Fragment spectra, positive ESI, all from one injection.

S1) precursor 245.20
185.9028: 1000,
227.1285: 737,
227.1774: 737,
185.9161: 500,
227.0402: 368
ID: Reads as inorganic or metal-containing ion. A better scan would help confirm this. (p = 0.78). tR 9.8 min.

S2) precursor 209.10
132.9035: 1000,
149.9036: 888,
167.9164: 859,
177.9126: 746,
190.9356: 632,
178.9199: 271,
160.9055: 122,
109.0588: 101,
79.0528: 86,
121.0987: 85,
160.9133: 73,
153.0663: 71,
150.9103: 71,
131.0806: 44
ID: Reads as inorganic or metal-containing ion. (p = 0.80). tR 9.8 min.

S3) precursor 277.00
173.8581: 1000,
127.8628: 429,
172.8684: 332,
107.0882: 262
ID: Reads as inorganic or metal-containing ion. A better scan would help confirm this. (p = 0.78). tR 9.8 min.

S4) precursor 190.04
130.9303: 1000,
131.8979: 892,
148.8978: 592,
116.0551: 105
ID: Reads as inorganic or metal-containing ion. A better scan would help confirm this. (p = 0.78). tR 9.8 min.

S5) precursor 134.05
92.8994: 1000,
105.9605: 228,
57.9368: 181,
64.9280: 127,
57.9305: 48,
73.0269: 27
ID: Reads as inorganic or metal-containing ion. (p = 0.80). tR 9.8 min.

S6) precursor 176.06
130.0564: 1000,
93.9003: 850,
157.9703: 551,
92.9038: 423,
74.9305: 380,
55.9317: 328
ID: Reads as inorganic or metal-containing ion. A better scan would help confirm this. (p = 0.78). tR 9.8 min.

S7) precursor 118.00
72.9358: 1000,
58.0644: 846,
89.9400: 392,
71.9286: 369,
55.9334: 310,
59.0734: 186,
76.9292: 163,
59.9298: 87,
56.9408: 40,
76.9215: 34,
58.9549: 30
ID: Reads as inorganic or metal-containing ion. (p = 0.80). tR 9.8 min.

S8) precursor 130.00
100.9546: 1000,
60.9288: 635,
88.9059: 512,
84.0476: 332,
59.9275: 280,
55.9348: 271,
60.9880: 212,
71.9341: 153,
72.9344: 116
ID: Reads as inorganic or metal-containing ion. A better scan would help confirm this. (p = 0.78). tR 9.8 min.

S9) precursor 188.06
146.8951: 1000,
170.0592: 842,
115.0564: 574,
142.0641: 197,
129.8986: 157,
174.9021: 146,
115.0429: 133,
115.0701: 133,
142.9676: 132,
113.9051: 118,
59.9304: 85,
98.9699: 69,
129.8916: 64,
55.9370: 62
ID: Reads as inorganic or metal-containing ion. A better scan would help confirm this. (p = 0.78). tR 9.8 min.

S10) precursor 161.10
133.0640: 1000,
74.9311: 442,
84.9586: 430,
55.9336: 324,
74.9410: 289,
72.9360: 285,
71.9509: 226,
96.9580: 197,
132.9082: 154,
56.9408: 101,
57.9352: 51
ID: Reads as inorganic or metal-containing ion. A better scan would help confirm this. (p = 0.78). tR 9.8 min.

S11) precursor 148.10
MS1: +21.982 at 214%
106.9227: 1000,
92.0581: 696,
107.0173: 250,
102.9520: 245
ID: Reads as inorganic or metal-containing ion. A better scan would help confirm this. (p = 0.78). tR 9.8 min.

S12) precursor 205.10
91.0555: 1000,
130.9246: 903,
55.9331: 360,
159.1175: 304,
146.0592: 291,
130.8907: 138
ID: Reads as inorganic or metal-containing ion. A better scan would help confirm this. (p = 0.78). tR 9.8 min.

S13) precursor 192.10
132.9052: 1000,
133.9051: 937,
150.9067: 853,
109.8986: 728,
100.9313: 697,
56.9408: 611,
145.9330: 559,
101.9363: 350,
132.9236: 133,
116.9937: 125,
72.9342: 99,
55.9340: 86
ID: Reads as inorganic or metal-containing ion. (p = 0.80). tR 9.8 min.

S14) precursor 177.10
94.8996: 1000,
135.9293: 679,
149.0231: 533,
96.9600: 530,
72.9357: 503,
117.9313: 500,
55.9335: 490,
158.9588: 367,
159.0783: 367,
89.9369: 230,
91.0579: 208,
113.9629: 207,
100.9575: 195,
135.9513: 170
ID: Reads as inorganic or metal-containing ion. A better scan would help confirm this. (p = 0.78). tR 9.8 min.

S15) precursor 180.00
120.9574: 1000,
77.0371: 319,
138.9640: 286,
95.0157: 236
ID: Reads as inorganic or metal-containing ion. A better scan would help confirm this. (p = 0.78). tR 9.8 min.

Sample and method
Organism: Mus musculus
MS platform: ABI Sciex 5600 TripleTOF
This injection: treatment: untreated control; genotype: wild type; material: serum; chromatography: Reversed phase; ACQUITY UPLC BEH C18 (100 x 2.1mm,1.7um)
Dataset: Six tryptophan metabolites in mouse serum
